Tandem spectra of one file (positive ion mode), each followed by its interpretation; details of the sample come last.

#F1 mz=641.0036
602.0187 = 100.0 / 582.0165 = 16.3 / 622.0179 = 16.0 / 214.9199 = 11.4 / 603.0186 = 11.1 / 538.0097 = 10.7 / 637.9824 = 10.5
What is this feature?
Likely inorganic or metal-containing ion. This scan alone may not settle the call. It comes off at 0.2 min.

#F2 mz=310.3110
121.1003 = 100.0 "C9H13+" / 200.8567 = 58.0 / 88.0747 = 55.3 "C4H10NO+" / 218.8674 = 52.1 / 167.1406 = 50.2 / 116.1075 = 47.9 "C6H14NO+" / 308.1593 = 46.6 / 184.8880 = 44.3 / 102.0914 = 42.0 "C5H12NO+" / 93.0704 = 38.4 "C7H9+" / 111.0815 = 38.4 "C7H11O+" / 95.0864 = 36.1 "C7H11+" / 86.0598 = 35.6 "C4H8NO+" / 107.0826 = 35.2 / 121.0620 = 34.7
Best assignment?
Tentative composition C20H40NO+. It comes off at 9.8 min.
Chance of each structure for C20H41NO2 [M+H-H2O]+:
  N,N-Dimethylsphingosine, CCCCCCCCCCCCCC=CC(O)C(CO)N(C)C: 0.18
  none of these: 0.82

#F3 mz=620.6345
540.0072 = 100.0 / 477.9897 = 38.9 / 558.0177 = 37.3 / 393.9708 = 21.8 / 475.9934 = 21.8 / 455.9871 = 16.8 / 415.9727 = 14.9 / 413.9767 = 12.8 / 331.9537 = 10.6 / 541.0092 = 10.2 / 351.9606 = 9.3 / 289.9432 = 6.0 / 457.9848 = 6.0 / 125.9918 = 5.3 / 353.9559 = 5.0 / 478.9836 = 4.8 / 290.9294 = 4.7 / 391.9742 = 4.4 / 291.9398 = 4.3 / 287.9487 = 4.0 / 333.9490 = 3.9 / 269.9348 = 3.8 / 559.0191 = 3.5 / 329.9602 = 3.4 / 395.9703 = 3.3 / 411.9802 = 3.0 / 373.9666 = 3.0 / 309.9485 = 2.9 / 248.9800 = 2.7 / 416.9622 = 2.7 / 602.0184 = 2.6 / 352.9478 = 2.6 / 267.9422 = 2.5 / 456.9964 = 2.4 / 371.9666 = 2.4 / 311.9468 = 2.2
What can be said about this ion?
Likely inorganic or metal-containing ion. It comes off at 10.0 min.

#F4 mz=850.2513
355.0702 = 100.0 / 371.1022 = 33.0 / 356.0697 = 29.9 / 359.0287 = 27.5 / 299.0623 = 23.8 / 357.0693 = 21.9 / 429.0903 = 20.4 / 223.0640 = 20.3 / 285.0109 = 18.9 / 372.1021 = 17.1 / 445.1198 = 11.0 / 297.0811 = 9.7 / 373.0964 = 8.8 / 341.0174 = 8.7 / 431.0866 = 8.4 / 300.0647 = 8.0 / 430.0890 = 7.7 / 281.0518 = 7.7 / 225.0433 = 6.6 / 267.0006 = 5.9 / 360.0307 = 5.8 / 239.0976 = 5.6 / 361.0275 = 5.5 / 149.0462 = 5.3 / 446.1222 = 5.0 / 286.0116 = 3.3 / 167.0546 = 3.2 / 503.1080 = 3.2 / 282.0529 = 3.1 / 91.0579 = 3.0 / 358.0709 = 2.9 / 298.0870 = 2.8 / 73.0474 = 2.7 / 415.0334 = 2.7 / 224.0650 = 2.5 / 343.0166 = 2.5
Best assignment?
Likely siloxane background ion. It comes off at 10.8 min.

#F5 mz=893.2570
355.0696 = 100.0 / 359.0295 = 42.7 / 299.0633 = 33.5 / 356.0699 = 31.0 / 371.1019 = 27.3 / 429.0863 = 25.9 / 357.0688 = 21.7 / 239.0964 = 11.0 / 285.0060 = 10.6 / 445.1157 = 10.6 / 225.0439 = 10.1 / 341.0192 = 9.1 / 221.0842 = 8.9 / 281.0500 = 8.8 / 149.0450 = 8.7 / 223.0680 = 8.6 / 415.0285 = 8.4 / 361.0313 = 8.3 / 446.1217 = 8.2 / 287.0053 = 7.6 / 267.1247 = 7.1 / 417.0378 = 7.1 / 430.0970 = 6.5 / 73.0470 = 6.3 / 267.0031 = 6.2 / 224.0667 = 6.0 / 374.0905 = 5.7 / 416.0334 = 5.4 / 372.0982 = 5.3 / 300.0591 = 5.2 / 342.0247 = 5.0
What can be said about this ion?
Likely siloxane background ion. It comes off at 10.9 min.

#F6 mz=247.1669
124.0870 = 100.0 "C6H10N3+" / 148.0878 = 42.8 "C8H10N3+ (C4H9N3 lost)" / 165.1143 = 13.0 "C8H13N4+ (C4H6N2 lost)" / 107.0595 = 11.7 "C6H7N2+" / 83.0597 = 7.5 "C4H7N2+" / 135.9693 = 6.6 / 114.9805 = 5.4 / 212.8804 = 4.9
What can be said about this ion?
Tentative composition C12H19N6+. It comes off at 11.2 min.

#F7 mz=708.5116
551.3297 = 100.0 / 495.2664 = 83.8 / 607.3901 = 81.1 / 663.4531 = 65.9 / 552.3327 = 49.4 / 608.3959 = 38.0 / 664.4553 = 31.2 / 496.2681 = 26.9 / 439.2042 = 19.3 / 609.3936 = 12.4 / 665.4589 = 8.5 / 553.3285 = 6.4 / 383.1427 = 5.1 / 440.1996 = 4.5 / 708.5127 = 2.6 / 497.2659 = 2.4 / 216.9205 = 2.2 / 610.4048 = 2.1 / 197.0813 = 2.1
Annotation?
Mass differences fit C2H7N to 663.4531. Formula candidates: C37H76NO7P2+, score 0.13. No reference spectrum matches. It comes off at 11.7 min.

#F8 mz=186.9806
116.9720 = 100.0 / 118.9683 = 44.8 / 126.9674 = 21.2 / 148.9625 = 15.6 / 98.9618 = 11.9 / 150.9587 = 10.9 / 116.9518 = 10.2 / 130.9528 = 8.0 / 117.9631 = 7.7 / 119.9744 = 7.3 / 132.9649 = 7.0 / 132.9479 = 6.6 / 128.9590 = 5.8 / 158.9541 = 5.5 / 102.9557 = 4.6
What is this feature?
Likely inorganic or metal-containing ion. It comes off at 12.6 min.

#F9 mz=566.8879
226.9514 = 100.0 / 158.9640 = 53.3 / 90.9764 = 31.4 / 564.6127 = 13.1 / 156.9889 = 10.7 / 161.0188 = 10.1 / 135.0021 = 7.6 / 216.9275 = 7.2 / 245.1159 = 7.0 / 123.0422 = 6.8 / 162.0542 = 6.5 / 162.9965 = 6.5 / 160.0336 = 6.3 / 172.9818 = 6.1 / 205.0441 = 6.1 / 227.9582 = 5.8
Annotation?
Likely inorganic or metal-containing ion. It comes off at 12.8 min.

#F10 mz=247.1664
124.0871 = 100.0 "C6H10N3+" / 148.0871 = 27.8 "C8H10N3+ (C4H9N3 lost)" / 165.1135 = 11.0 "C8H13N4+ (C4H6N2 lost)" / 107.0602 = 9.7 "C6H7N2+" / 125.0895 = 8.5 / 83.0617 = 2.3 / 149.0922 = 2.1
Annotation?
Tentative composition C12H19N6+. It comes off at 12.8 min.

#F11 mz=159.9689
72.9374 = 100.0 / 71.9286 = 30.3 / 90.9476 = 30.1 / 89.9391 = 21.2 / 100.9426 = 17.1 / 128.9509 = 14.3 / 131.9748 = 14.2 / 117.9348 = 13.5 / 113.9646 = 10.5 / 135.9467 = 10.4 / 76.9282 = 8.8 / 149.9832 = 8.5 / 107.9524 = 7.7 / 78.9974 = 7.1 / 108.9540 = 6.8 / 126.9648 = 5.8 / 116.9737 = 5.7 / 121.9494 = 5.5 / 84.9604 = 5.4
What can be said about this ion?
Likely inorganic or metal-containing ion. It comes off at 13.4 min.

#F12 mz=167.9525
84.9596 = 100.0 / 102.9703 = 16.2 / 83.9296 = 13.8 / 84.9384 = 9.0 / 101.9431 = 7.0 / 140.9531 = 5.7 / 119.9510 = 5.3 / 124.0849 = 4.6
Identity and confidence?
Likely inorganic or metal-containing ion. It comes off at 13.4 min.

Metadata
Mass spectrometer: maXis
Sample: run type: blank; method: C18 reverse phase, positive ESI, Bruker maXis Impact HD
Project: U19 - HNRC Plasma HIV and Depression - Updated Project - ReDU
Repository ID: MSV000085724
